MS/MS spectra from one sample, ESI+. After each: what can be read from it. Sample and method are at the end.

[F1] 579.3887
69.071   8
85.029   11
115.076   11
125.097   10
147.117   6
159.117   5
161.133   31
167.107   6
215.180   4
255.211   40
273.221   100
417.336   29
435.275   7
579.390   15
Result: Likely Timosaponin a1, CC1CCC2(OC1)OC1CC3C4CCC5CC(OC6OC(CO)C(O)C(O)C6O)CCC5(C)C4CCC3(C)C1C2C or a close isomer (C33H54O8, [M+H]+). Observed at 10.0 min.
Possible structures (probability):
- 49% Timosaponin a1, CC1CCC2(OC1)OC1CC3C4CCC5CC(OC6OC(CO)C(O)C(O)C6O)CCC5(C)C4CCC3(C)C1C2C as [M+H]+
- 5% Asparagoside B, CC(CCC1(O)OC2CC3C4CCC5CC(O)CCC5(C)C4CCC3(C)C2C1C)COC1OC(CO)C(O)C(O)C1O as [M+H-H2O]+
- 3% CC1CCC2(OC1)OC1CC3C4CCC5CC(OC(O)C(O)=C(O)C(O)CCO)CCC5(C)C4CCC3(C)C1C2C as [M+H]+
- 43% none of these
Peak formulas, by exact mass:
- 579.390 = C33H55O8+ precursor
- 435.275 = C25H39O6+
- 417.336 = C27H45O3+
- 273.221 = C19H29O+
- 255.211 = C19H27+
- 215.180 = C16H23+
- 167.107 = C10H15O2+
- 161.133 = C12H17+
- 159.117 = C12H15+
- 147.117 = C11H15+
- 125.097 = C8H13O+
- 115.076 = C6H11O2+
- 85.029 = C4H5O2+
- 69.071 = C5H9+

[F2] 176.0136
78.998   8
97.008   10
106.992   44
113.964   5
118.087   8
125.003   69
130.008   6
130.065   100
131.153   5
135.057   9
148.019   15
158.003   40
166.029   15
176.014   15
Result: Mass differences fit H2O to 158.003, CO to 148.019. Formula: undetermined. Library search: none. Observed at 9.3 min.

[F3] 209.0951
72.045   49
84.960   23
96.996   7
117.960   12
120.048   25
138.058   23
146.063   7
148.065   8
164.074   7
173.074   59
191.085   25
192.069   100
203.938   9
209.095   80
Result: Ion formula probably C7H17N2O3S+. This spectrum alone may not be enough to confirm it. Observed at 10.2 min.
Peak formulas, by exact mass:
- 209.095 = C7H17N2O3S+ precursor
- 192.069 = C7H14NO3S+
- 191.085 = C7H15N2O2S+
- 173.074 = C7H13N2OS+
- 164.074 = C6H14NO2S+
- 146.063 = C6H12NOS+
- 138.058 = C4H12NO2S+
- 120.048 = C4H10NOS+
- 96.996 = CH5O3S+
- 72.045 = C3H6NO+

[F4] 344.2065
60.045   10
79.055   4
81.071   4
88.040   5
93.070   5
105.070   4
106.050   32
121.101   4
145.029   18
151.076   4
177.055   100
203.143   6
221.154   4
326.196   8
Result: Ion C17H30NO6+, likely [M+H]+ of C17H29NO6; structure open. Observed at 9.7 min.
Peak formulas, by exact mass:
- 326.196 = C17H28NO5+
- 203.143 = C14H19O+
- 177.055 = C10H9O3+
- 145.029 = C9H5O2+
- 106.050 = C3H8NO3+
- 93.070 = C7H9+
- 88.040 = C3H6NO2+
- 81.071 = C6H9+
- 79.055 = C6H7+
- 60.045 = C2H6NO+

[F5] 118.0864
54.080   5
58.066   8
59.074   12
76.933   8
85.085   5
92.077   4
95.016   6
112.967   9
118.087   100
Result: Ion formula probably C5H12NO2+. Observed at 9.1 min.

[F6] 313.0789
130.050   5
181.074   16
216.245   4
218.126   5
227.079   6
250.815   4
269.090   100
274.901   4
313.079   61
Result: Tentatively Malonyltryptophan, O=C(O)CC(=O)NC(Cc1c[nH]c2ccccc12)C(=O)O (C14H14N2O5, [M+Na]+). Observed at 8.7 min.
Possible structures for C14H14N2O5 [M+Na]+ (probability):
- 61% Malonyltryptophan, O=C(O)CC(=O)NC(Cc1c[nH]c2ccccc12)C(=O)O
- 39% none of these
Peak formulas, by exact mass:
- 313.079 = C14H14N2NaO5+ precursor
- 269.090 = C13H14N2NaO3+
- 227.079 = C11H12N2NaO2+
- 181.074 = C10H10N2Na+
- 130.050 = C5H8NO3+

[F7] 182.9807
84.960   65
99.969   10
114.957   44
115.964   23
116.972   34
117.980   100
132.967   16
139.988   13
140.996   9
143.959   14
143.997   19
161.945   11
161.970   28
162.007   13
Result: Reads as inorganic or metal-containing ion. Observed at 9.5 min.

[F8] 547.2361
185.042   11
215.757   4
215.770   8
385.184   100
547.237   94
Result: Ion formula probably C23H40NaO13+. Observed at 9.6 min.
Peak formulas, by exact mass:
- 547.237 = C23H40NaO13+ precursor
- 385.184 = C17H30NaO8+
- 185.042 = C6H10NaO5+

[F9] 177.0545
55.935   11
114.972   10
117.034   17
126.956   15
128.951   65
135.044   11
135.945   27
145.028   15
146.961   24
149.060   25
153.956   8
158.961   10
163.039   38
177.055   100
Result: Tentatively IsoFerulic acid, COc1ccc(C=CC(=O)O)cc1O (C10H10O4, [M+H-H2O]+). Observed at 8.9 min.

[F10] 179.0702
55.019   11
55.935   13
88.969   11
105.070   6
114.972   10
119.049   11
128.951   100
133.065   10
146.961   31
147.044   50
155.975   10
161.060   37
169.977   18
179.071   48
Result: The ion is C10H11O3+. Some main peaks are unassigned, so the spectrum may be mixed. Observed at 9.3 min.

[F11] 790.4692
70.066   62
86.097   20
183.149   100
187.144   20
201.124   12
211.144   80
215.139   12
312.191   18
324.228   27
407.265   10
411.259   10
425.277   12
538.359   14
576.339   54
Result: Fragments with one fitting formula: 86.097 C5H12N+, 70.066 C4H8N+. Often a marker: 86.097 (leucine or isoleucine immonium), 70.066 (proline immonium); isomers are possible. Formula: undetermined. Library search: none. Observed at 8.9 min.

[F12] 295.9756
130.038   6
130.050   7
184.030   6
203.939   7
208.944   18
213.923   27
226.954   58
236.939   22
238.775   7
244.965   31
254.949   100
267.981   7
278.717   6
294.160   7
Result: Reads as inorganic or metal-containing ion. Observed at 9.2 min.

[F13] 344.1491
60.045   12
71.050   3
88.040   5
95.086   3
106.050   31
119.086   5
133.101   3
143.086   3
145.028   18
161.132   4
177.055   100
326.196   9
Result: [M+H]+ of C19H21NO5, probably n-feruloyl-3-methoxytyramine, COc1cc(C=CC(=O)NCCc2ccc(O)c(OC)c2)ccc1O. Observed at 9.7 min.
Possible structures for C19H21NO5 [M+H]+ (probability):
- 80% n-feruloyl-3-methoxytyramine, COc1cc(C=CC(=O)NCCc2ccc(O)c(OC)c2)ccc1O
- 7% Feruloyl O-methyldopamine, COc1ccc(CCNC(=O)C=Cc2ccc(O)c(OC)c2)cc1O
- 3% COc1ccc(C=CC(=O)NCCc2ccc(O)c(OC)c2)cc1O
- 10% none of these
Peak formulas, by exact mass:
- 177.055 = C10H9O3+ feruloyl acylium
- 145.028 = C9H5O2+
- 119.086 = C9H11+
- 106.050 = C3H8NO3+
- 88.040 = C3H6NO2+
- 60.045 = C2H6NO+

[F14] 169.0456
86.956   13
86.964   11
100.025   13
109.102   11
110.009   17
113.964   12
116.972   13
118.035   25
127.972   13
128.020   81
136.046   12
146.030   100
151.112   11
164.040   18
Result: Formula: undetermined. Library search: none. Observed at 9.9 min.

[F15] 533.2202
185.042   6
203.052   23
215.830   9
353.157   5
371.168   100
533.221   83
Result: Ion C22H38NaO13+, likely [M+Na]+ of C22H38O13; structure open. Likely class: Saccharolipids. Observed at 9.9 min.
Possible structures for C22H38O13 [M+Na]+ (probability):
- 7% CC(C)CC(=O)OC1C(CO)OC(OC2(CO)OC(CO)C(O)C2O)C(OC(=O)CC(C)C)C1O
- 6% CCC(C)C(=O)OC1C(O)C(OC2(CO)OC(CO)C(O)C2O)OC(CO)C1OC(=O)CC(C)C
- 6% CC(C)CC(=O)OC1C(CO)OC(OC2(CO)OC(CO)C(O)C2O)C(O)C1OC(=O)CC(C)C
- 5% CCC(C)C(=O)OC1C(CO)OC(OC2(CO)OC(CO)C(O)C2O)C(OC(=O)C(C)CC)C1O
- 76% none of these
Peak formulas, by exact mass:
- 533.221 = C22H38NaO13+ precursor
- 371.168 = C16H28NaO8+
- 353.157 = C16H26NaO7+
- 203.052 = C6H12NaO6+
- 185.042 = C6H10NaO5+

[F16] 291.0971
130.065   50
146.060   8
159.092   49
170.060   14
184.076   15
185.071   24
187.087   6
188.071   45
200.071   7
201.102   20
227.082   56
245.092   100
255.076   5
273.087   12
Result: Tentatively Malonyltryptophan, O=C(O)CC(=O)NC(Cc1c[nH]c2ccccc12)C(=O)O (C14H14N2O5, [M+H]+). Likely class: Carboxylic acids and derivatives. Observed at 8.7 min.
Possible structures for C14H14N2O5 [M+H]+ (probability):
- 68% Malonyltryptophan, O=C(O)CC(=O)NC(Cc1c[nH]c2ccccc12)C(=O)O
- 32% none of these
Peak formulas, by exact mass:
- 255.076 = C14H11N2O3+
- 245.092 = C13H13N2O3+
- 227.082 = C13H11N2O2+
- 201.102 = C12H13N2O+
- 200.071 = C12H10NO2+
- 188.071 = C11H10NO2+
- 187.087 = C11H11N2O+
- 185.071 = C11H9N2O+
- 184.076 = C12H10NO+
- 170.060 = C11H8NO+
- 159.092 = C10H11N2+
- 146.060 = C9H8NO+
- 130.065 = C9H8N+

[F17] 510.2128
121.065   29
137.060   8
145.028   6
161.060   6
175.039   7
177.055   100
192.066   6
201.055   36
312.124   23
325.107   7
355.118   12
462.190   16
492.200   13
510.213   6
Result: [M+H]+ of C28H31NO8, probably Erythro-canabisine H, COc1cc(C(O)C(CO)Oc2ccc(C=CC(=O)NCCc3ccc(O)cc3)cc2OC)ccc1O. Likely class: Lignan glycosides. Observed at 9.7 min.
Possible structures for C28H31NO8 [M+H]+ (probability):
- 74% Erythro-canabisine H, COc1cc(C(O)C(CO)Oc2ccc(C=CC(=O)NCCc3ccc(O)cc3)cc2OC)ccc1O
- 26% none of these
Peak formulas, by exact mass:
- 510.213 = C28H32NO8+ precursor
- 355.118 = C20H19O6+
- 325.107 = C19H17O5+
- 312.124 = C18H18NO4+ (*Oc1ccc(C=CC(=O)NCCc2ccc(O)cc2)cc1OC)
- 201.055 = C12H9O3+
- 192.066 = C10H10NO3+
- 177.055 = C10H9O3+ feruloyl acylium
- 175.039 = C10H7O3+
- 161.060 = C10H9O2+
- 145.028 = C9H5O2+
- 137.060 = C8H9O2+
- 121.065 = C8H9O+ (*CCc1ccc(O)cc1)

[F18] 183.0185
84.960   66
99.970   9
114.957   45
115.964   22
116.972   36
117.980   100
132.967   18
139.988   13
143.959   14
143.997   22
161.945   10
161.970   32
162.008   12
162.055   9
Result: Reads as inorganic or metal-containing ion. Observed at 9.7 min.

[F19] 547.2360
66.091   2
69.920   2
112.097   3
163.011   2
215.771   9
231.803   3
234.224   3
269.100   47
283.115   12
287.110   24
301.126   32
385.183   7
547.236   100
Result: Ion C23H40NaO13+, likely [M+Na]+ of C23H40O13; structure open. This ion alone may not settle the call. Observed at 10.2 min.
Peak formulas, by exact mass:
- 547.236 = C23H40NaO13+ precursor
- 385.183 = C17H30NaO8+
- 301.126 = C12H22NaO7+
- 287.110 = C11H20NaO7+
- 283.115 = C12H20NaO6+
- 269.100 = C11H18NaO6+

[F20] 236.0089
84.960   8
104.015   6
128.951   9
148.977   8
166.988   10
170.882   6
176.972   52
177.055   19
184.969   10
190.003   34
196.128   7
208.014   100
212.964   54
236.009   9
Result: Reads as inorganic or metal-containing ion. Observed at 8.9 min.

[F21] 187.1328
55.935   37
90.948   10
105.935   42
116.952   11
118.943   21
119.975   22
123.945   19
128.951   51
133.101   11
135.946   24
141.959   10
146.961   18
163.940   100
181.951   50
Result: Reads as inorganic or metal-containing ion. Observed at 9.5 min.

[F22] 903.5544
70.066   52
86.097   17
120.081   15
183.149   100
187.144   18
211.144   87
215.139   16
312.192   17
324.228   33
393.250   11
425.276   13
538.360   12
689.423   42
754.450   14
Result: Fragments with one fitting formula: 120.081 C8H10N+, 86.097 C5H12N+, 70.066 C4H8N+. Often a marker: 86.097 (leucine or isoleucine immonium), 70.066 (proline immonium); isomers are possible. Formula: undetermined. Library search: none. Observed at 9.7 min.

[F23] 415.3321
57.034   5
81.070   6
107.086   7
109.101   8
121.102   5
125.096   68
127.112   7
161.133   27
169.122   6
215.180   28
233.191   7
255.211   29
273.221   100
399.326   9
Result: Fragments with one fitting formula: 161.133 C12H17+, 127.112 C8H15O+, 125.096 C8H13O+, 121.102 C9H13+, 109.101 C8H13+, 107.086 C8H11+, 81.070 C6H9+. Formula: undetermined. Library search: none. Observed at 9.8 min.

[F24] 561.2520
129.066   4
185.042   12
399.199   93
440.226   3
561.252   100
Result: Ion formula probably C24H42NaO13+. Observed at 10.2 min.
Peak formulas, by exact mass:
- 561.252 = C24H42NaO13+ precursor
- 399.199 = C18H32NaO8+
- 185.042 = C6H10NaO5+

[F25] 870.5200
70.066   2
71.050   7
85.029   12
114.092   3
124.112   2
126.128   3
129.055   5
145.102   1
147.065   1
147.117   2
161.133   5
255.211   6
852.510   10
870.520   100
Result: Tentatively CC1CCC2(NC1)OC1CC3C4CCC5CC(OC6OC(CO)C(OC7OC(C)C(O)C(O)C7O)C(O)C6OC6OC(C)C(O)C(O)C6O)CCC5(C)C4CCC3(C)C1C2C or a related isomer (C45H75NO15, [M+H]+). Observed at 8.8 min.
Possible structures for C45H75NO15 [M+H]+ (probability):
- 15% CC1CCC2(NC1)OC1CC3C4CCC5CC(OC6OC(CO)C(OC7OC(C)C(O)C(O)C7O)C(O)C6OC6OC(C)C(O)C(O)C6O)CCC5(C)C4CCC3(C)C1C2C
- 3% CC1CCC2C(C)C3C(CC4C5CCC6CC(OC7OC(CO)C(O)C(OC8OC(CO)C(O)C(O)C8O)C7OC7OC(C)C(O)C(O)C7O)CCC6(C)C5CCC43C)N2C1
- 82% none of these
Peak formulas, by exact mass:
- 870.520 = C45H76NO15+ precursor
- 255.211 = C19H27+
- 161.133 = C12H17+
- 147.117 = C11H15+
- 147.065 = C6H11O4+
- 145.102 = C11H13+
- 129.055 = C6H9O3+
- 126.128 = C8H16N+
- 124.112 = C8H14N+
- 114.092 = C6H12NO+
- 85.029 = C4H5O2+
- 71.050 = C4H7O+
- 70.066 = C4H8N+

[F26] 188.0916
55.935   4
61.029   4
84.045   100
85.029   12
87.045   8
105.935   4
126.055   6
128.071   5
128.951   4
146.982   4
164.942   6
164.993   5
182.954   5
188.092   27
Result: Ion formula probably C8H14NO4+. This spectrum alone may not be enough to confirm it. Observed at 9.9 min.
Possible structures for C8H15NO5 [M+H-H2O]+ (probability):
- 31% 2-(Acetylamino)-2,6-Dideoxy-Alpha-Galactopyranose, CC(=O)NC1C(O)OC(C)C(O)C1O
- 3% N-(3,4,5-trihydroxy-6-methyloxan-2-yl)acetamide, CC(=O)NC1OC(C)C(O)C(O)C1O
- 66% none of these
Peak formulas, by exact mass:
- 188.092 = C8H14NO4+ precursor
- 128.071 = C6H10NO2+
- 126.055 = C6H8NO2+
- 87.045 = C4H7O2+
- 85.029 = C4H5O2+
- 84.045 = C4H6NO+

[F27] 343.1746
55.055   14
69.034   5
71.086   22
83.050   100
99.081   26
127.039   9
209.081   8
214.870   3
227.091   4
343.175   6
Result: Ion formula probably C17H27O7+. Observed at 9.4 min.
Peak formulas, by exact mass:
- 343.175 = C17H27O7+ precursor
- 209.081 = C11H13O4+
- 127.039 = C6H7O3+
- 99.081 = C6H11O+
- 83.050 = C5H7O+
- 71.086 = C5H11+
- 69.034 = C4H5O+
- 55.055 = C4H7+

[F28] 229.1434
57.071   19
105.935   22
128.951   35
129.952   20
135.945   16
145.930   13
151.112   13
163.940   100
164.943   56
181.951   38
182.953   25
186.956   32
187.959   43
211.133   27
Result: Ion formula probably C12H21O4+. Some main peaks are unassigned, so the spectrum may be mixed. Observed at 10.2 min.

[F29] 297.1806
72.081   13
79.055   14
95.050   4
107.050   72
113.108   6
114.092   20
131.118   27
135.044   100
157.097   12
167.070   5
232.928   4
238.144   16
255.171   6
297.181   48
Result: Ion C15H25N2O4+, likely [M+H]+ of C15H24N2O4; structure open. Observed at 9.1 min.
Peak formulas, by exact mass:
- 297.181 = C15H25N2O4+ precursor
- 255.171 = C13H23N2O3+
- 238.144 = C13H20NO3+
- 167.070 = C9H11O3+
- 157.097 = C7H13N2O2+
- 135.044 = C8H7O2+
- 131.118 = C6H15N2O+
- 114.092 = C6H12NO+
- 113.108 = C6H13N2+
- 107.050 = C7H7O+
- 79.055 = C6H7+
- 72.081 = C4H10N+

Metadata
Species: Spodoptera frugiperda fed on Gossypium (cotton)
Mass spectrometer: Q Exactive
Preparation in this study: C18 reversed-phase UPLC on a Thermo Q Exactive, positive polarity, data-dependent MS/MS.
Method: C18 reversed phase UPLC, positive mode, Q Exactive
Material: larval faeces
Title: Massive Cotton pos gutcontent faeces
